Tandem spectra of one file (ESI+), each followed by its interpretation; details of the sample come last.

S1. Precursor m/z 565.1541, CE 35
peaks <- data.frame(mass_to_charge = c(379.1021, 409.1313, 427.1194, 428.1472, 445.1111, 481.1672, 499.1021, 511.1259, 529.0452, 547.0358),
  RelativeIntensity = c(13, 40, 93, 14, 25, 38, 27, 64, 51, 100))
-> Best ion formula, uncertain: C26H29O14+. A better scan would help confirm this. RT = 18.3 min

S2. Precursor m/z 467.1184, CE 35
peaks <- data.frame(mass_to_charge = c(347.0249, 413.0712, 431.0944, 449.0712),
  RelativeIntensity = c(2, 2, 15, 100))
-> Best ion formula, uncertain: C21H23O12+. Another ion of the same compound would help confirm this. Much of the strong signal is not assigned to this ion. RT = 18.5 min

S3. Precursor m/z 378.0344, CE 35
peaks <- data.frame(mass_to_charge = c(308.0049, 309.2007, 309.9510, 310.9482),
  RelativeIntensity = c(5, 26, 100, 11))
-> Reads as inorganic or metal-containing ion. Confidence 0.80. RT = 18.3 min

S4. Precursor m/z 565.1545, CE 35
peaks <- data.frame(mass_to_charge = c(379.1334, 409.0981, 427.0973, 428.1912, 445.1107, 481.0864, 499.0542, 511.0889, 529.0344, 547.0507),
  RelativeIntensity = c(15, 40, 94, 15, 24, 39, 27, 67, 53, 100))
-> Best ion formula, uncertain: C26H29O14+. A better scan would help confirm this. Much of the strong signal is not assigned to this ion. RT = 18.3 min

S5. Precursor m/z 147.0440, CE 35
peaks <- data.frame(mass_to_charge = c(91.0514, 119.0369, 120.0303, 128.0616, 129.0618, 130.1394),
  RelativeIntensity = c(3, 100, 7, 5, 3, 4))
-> Best ion formula, uncertain: C9H7O2+. A better scan would help confirm this. Much of the strong signal is not assigned to this ion. RT = 18.6 min

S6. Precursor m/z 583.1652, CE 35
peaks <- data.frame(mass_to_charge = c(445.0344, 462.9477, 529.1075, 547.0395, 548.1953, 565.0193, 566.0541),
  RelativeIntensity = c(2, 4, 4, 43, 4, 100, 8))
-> Best ion formula, uncertain: C26H31O15+. Another ion of the same compound would help confirm this. Much of the strong signal is not assigned to this ion. RT = 18.3 min

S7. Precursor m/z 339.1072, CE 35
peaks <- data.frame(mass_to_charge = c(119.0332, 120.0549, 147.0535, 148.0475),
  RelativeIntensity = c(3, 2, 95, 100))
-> Reads as siloxane background ion. A better scan would help confirm this. Confidence 0.93. RT = 18.5 min

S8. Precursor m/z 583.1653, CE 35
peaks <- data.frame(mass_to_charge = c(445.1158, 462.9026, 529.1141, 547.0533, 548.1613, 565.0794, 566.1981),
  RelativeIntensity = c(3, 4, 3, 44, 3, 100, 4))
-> Best ion formula, uncertain: C26H31O15+. Another ion of the same compound would help confirm this. Much of the strong signal is not assigned to this ion. RT = 18.4 min

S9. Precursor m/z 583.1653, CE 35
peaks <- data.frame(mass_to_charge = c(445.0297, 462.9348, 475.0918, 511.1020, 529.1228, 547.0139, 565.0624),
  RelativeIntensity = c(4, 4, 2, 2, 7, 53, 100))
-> Best ion formula, uncertain: C26H31O15+. Another ion of the same compound would help confirm this. Much of the strong signal is not assigned to this ion. RT = 18.4 min

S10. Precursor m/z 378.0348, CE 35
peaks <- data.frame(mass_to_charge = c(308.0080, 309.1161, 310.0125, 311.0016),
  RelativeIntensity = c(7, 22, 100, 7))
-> Reads as inorganic or metal-containing ion. A better scan would help confirm this. Confidence 0.78. RT = 18.3 min

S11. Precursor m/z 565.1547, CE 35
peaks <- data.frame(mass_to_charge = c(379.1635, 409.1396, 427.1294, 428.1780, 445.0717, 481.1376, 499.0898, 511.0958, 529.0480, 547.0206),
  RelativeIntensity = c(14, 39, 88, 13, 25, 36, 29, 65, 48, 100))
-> Best ion formula, uncertain: C26H29O14+. A better scan would help confirm this. Much of the strong signal is not assigned to this ion. RT = 18.4 min

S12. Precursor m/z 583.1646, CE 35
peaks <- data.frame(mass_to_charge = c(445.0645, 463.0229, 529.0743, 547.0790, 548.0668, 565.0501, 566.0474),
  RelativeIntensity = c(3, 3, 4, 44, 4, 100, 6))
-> Best ion formula, uncertain: C26H31O15+. Another ion of the same compound would help confirm this. Much of the strong signal is not assigned to this ion. RT = 18.2 min

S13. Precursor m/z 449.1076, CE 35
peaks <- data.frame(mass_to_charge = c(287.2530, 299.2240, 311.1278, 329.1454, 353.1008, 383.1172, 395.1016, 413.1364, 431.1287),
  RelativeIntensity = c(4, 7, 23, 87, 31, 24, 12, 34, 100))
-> Best ion formula, uncertain: C21H21O11+. A better scan would help confirm this. Much of the strong signal is not assigned to this ion. RT = 18.6 min

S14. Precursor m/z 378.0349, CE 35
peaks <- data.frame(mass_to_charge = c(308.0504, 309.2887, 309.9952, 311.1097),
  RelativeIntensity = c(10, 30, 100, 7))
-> Reads as inorganic or metal-containing ion. A better scan would help confirm this. Confidence 0.78. RT = 18.4 min

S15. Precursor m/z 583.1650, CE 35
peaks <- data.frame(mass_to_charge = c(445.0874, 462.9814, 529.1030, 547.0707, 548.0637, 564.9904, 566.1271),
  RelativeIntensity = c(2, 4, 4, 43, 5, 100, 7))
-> Best ion formula, uncertain: C26H31O15+. Another ion of the same compound would help confirm this. Much of the strong signal is not assigned to this ion. RT = 18.3 min

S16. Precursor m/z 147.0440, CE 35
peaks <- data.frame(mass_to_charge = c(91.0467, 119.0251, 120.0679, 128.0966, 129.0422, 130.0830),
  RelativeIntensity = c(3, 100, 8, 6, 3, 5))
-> Best ion formula, uncertain: C9H7O2+. A better scan would help confirm this. Much of the strong signal is not assigned to this ion. RT = 18.6 min

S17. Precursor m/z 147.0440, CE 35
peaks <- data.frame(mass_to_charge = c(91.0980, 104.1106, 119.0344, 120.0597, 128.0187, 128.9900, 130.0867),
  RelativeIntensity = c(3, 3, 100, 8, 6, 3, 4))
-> Best ion formula, uncertain: C9H7O2+. A better scan would help confirm this. Much of the strong signal is not assigned to this ion. RT = 18.4 min

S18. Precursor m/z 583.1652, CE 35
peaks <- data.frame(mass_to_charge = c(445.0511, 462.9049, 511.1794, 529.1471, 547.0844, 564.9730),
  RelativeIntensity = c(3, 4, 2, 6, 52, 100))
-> Best ion formula, uncertain: C26H31O15+. Another ion of the same compound would help confirm this. Much of the strong signal is not assigned to this ion. RT = 18.3 min

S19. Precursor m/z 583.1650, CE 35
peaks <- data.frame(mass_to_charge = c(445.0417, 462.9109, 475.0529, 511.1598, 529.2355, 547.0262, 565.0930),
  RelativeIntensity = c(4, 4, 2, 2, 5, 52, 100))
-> Best ion formula, uncertain: C26H31O15+. Another ion of the same compound would help confirm this. Much of the strong signal is not assigned to this ion. RT = 18.3 min

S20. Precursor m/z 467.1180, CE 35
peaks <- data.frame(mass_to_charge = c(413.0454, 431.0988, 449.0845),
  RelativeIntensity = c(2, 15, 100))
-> Best ion formula, uncertain: C21H23O12+. Another ion of the same compound would help confirm this. Much of the strong signal is not assigned to this ion. RT = 18.5 min

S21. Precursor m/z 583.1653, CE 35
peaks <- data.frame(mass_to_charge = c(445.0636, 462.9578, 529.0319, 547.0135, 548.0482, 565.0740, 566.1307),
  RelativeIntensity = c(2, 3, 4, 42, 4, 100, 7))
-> Best ion formula, uncertain: C26H31O15+. Another ion of the same compound would help confirm this. Much of the strong signal is not assigned to this ion. RT = 18.3 min

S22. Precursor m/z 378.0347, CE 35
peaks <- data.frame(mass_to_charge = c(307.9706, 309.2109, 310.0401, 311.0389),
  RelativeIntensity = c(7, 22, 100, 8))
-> Reads as inorganic or metal-containing ion. A better scan would help confirm this. Confidence 0.78. RT = 18.3 min

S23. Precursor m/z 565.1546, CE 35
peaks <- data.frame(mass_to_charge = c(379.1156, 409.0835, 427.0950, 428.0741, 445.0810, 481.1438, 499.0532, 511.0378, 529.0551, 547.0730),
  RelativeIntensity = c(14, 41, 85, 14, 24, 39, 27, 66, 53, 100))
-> Best ion formula, uncertain: C26H29O14+. A better scan would help confirm this. Much of the strong signal is not assigned to this ion. RT = 18.3 min

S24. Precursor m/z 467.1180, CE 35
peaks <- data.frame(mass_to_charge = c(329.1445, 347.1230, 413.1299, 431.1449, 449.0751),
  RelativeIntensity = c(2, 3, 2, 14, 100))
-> Best ion formula, uncertain: C21H23O12+. Another ion of the same compound would help confirm this. Much of the strong signal is not assigned to this ion. RT = 18.5 min

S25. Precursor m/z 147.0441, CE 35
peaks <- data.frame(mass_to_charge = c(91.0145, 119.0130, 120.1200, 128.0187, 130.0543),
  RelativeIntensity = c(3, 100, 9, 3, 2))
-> Best ion formula, uncertain: C9H7O2+. A better scan would help confirm this. Confidence 0.77. RT = 18.5 min

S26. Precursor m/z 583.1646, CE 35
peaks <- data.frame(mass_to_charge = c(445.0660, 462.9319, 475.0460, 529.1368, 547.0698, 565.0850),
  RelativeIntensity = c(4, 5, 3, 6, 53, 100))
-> Best ion formula, uncertain: C26H31O15+. Another ion of the same compound would help confirm this. Much of the strong signal is not assigned to this ion. RT = 18.2 min

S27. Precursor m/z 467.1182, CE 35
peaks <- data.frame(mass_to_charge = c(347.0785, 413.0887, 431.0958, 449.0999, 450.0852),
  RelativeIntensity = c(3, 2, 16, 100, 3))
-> Best ion formula, uncertain: C21H23O12+. Another ion of the same compound would help confirm this. Much of the strong signal is not assigned to this ion. RT = 18.6 min

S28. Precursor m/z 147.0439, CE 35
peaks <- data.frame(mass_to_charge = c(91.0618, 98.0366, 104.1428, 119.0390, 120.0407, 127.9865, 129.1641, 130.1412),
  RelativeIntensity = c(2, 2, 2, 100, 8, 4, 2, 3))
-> Best ion formula, uncertain: C9H7O2+. A better scan would help confirm this. Much of the strong signal is not assigned to this ion. RT = 18.5 min

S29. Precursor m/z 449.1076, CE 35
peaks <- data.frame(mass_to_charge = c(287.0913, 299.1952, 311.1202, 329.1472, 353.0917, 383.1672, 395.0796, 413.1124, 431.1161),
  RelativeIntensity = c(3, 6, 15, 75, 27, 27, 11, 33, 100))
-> Best ion formula, uncertain: C21H21O11+. A better scan would help confirm this. Much of the strong signal is not assigned to this ion. RT = 18.6 min

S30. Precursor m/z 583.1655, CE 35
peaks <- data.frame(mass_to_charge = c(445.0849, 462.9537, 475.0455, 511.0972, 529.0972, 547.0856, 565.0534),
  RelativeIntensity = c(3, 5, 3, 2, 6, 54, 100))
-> Best ion formula, uncertain: C26H31O15+. Another ion of the same compound would help confirm this. Much of the strong signal is not assigned to this ion. RT = 18.4 min

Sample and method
Listed for the study as a whole: Jatropha curcas, blank sample
MS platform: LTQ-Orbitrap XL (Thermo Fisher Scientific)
This injection: organism: Jatropha curcas; isolate: KDRI2022_SE15_JC0002; tissue: fruit; dev stage: stage 2
Data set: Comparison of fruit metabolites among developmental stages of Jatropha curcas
